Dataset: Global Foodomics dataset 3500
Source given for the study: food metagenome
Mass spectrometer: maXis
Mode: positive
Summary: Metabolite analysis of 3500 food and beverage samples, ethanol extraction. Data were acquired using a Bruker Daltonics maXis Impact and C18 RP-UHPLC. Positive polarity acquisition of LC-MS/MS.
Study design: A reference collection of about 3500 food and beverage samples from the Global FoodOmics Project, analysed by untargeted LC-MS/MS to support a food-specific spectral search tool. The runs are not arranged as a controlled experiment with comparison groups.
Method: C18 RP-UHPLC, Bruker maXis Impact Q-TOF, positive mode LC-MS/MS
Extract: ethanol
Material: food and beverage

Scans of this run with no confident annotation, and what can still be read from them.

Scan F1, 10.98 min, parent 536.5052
[203.0519,26]  [250.2541,12]  [256.2652,3]  [262.2520,100] [C18H32N+]  [263.2556,25]  [280.2634,26] [C18H34NO+]  [281.2689,8]  [282.2813,8]  [318.7908,3]  [336.8046,4]  [343.8206,3]  [354.8083,2]  [363.7874,3]  [365.1059,10]  [379.8098,3]  [381.8013,10]  [408.7757,3]  [424.8023,3]  [426.8011,5]  [471.7961,3]  [489.7959,4]  [518.4940,7] [C34H64NO2+ (H2O lost)]
Annotation: Likely formula C34H65NO3 ([M+H]+, ion C34H66NO3+). This scan alone may not settle the call.

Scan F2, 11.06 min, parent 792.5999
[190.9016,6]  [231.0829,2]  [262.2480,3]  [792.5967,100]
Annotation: Composition C44H83NNaO9+; not identified further. This ion alone may not settle the call.

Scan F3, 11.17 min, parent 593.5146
[81.0688,3]  [95.0854,7] [C7H11+]  [109.1009,7] [C8H13+]  [123.1169,6] [C9H15+]  [135.1159,3]  [137.1304,4]  [147.1153,4]  [151.1477,6] [C11H19+]  [161.1344,3]  [163.1477,4]  [175.1496,4]  [239.2386,7]  [245.2271,7]  [257.2460,4] [C16H33O2+]  [263.2382,14]  [264.2400,4]  [313.2734,100] [C19H37O3+]  [314.2755,21]  [337.2738,77] [C21H37O3+]  [338.2766,13]  [575.5041,24] [C37H67O4+ (H2O lost)]  [576.5056,12]
Annotation: Best ion formula, uncertain: C37H69O5+.

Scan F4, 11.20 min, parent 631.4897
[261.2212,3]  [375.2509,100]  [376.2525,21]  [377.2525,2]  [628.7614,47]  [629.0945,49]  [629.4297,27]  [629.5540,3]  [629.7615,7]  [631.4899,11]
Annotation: Best ion formula, uncertain: C37H68NaO6+.

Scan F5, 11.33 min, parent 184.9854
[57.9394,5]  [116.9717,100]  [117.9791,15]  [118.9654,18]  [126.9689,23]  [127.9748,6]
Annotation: Likely inorganic or metal-containing ion.

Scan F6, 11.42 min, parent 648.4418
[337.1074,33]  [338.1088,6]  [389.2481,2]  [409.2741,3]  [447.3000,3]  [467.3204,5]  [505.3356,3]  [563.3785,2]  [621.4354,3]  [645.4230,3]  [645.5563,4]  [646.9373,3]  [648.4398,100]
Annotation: Best ion formula, uncertain: C39H63NNaO3S+. This scan alone may not settle the call.

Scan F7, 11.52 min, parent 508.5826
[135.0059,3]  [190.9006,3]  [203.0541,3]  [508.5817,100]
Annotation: Best ion formula, uncertain: C35H74N+. This scan alone may not settle the call.

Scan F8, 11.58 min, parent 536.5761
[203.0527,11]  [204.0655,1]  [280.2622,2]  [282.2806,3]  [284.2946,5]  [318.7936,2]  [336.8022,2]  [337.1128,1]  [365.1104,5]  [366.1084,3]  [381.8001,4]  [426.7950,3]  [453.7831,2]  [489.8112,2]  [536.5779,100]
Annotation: Best ion formula, uncertain: C36H74NO+. This scan alone may not settle the call.

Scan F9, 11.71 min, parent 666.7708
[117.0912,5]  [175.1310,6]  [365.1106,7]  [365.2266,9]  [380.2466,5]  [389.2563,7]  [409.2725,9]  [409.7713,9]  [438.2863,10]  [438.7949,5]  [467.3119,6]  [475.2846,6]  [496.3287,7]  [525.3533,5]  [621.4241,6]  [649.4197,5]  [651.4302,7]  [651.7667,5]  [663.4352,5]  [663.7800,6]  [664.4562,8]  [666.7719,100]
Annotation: Likely inorganic or metal-containing ion. This scan alone may not settle the call.

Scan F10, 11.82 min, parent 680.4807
[439.2029,12] [C26H32O4P+]  [440.2043,4]  [495.2673,79]  [496.2707,25]  [497.2719,4]  [551.3294,100] [C34H48O4P+]  [552.3334,41]  [553.3347,7]  [607.3925,96] [C38H56O4P+ (C4H11N lost)]  [608.3959,42]  [609.3983,8]  [663.4548,69] [C42H64O4P+ (NH3 lost)]  [664.4594,31]  [665.4588,7]  [677.4123,2]
Annotation: Likely Tris(2,4-di-tert-butylphenyl)phosphate, CC(C)(C)c1ccc(OP(=O)(Oc2ccc(C(C)(C)C)cc2C(C)(C)C)Oc2ccc(C(C)(C)C)cc2C(C)(C)C)c(C(C)(C)C)c1 (C42H63O4P, [M+NH4]+). Class: Organic phosphoric acids and derivatives.
Candidates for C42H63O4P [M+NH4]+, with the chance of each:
  80% Tris(2,4-di-tert-butylphenyl)phosphate, CC(C)(C)c1ccc(OP(=O)(Oc2ccc(C(C)(C)C)cc2C(C)(C)C)Oc2ccc(C(C)(C)C)cc2C(C)(C)C)c(C(C)(C)C)c1
  20% other

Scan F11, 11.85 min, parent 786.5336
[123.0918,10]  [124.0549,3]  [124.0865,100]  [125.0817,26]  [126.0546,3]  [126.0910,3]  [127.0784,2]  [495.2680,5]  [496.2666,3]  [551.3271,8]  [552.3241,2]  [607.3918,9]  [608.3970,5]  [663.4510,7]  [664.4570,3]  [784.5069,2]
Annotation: Low-mass fragments fit 125.0817 C5H9N4+, 124.0865 C6H10N3+, 123.0918 C7H11N2+.

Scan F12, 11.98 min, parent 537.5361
[203.0528,2]  [281.2946,14] [C18H37N2+]  [282.2793,100] [C18H36NO+]  [283.2816,21]  [284.2875,2]  [299.3058,20] [C18H39N2O+]  [300.3099,6]  [537.5325,3] [C34H69N2O2+ (precursor)]
Annotation: Tentatively N-[2-(hexadecanoylamino)ethyl]hexadecanamide, CCCCCCCCCCCCCCCC(=O)NCCNC(=O)CCCCCCCCCCCCCCC or a related isomer (C34H68N2O2, [M+H]+).
Candidates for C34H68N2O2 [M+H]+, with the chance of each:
  68% N-[2-(hexadecanoylamino)ethyl]hexadecanamide, CCCCCCCCCCCCCCCC(=O)NCCNC(=O)CCCCCCCCCCCCCCC
  32% other

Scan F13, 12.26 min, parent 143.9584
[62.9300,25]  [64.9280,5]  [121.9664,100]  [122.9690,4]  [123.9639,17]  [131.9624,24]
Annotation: Likely inorganic or metal-containing ion.

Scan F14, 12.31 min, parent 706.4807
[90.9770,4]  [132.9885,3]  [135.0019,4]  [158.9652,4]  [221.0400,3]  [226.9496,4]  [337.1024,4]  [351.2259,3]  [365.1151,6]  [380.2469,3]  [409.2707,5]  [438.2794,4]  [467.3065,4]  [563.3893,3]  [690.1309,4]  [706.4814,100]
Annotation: Best ion formula, uncertain: C40H69NO7P+. This scan alone may not settle the call.

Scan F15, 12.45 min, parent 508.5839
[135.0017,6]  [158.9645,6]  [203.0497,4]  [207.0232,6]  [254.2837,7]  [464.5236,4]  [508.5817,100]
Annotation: Best ion formula, uncertain: C35H74N+. This scan alone may not settle the call.

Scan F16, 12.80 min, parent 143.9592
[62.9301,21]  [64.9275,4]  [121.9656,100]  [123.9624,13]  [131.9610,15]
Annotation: Likely inorganic or metal-containing ion.

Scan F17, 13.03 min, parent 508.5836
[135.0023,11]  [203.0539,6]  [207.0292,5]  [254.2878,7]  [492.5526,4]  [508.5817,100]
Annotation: Best ion formula, uncertain: C35H74N+. This scan alone may not settle the call.

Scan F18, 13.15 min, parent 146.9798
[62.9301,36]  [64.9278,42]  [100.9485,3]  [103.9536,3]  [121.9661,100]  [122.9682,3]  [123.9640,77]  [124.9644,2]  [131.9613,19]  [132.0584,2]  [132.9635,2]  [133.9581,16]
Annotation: Likely inorganic or metal-containing ion.

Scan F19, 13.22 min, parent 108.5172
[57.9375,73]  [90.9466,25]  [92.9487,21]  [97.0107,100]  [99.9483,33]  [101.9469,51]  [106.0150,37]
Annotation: Likely inorganic or metal-containing ion. This scan alone may not settle the call.

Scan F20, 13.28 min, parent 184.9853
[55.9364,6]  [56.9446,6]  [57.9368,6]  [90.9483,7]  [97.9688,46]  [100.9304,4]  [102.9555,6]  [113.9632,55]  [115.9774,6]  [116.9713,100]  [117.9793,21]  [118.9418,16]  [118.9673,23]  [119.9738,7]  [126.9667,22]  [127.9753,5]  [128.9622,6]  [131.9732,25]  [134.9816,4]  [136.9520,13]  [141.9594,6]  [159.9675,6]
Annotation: Likely inorganic or metal-containing ion. This scan alone may not settle the call.

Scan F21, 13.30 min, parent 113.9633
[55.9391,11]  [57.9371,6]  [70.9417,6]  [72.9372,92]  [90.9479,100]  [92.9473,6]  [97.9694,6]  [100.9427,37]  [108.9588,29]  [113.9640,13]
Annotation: Likely inorganic or metal-containing ion.

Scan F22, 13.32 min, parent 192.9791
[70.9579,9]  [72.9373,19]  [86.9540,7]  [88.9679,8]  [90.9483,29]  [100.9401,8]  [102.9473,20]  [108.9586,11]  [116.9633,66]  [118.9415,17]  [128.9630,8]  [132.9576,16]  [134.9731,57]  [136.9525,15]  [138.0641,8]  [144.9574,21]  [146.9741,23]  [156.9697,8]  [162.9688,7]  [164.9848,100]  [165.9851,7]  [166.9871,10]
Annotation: Likely inorganic or metal-containing ion.
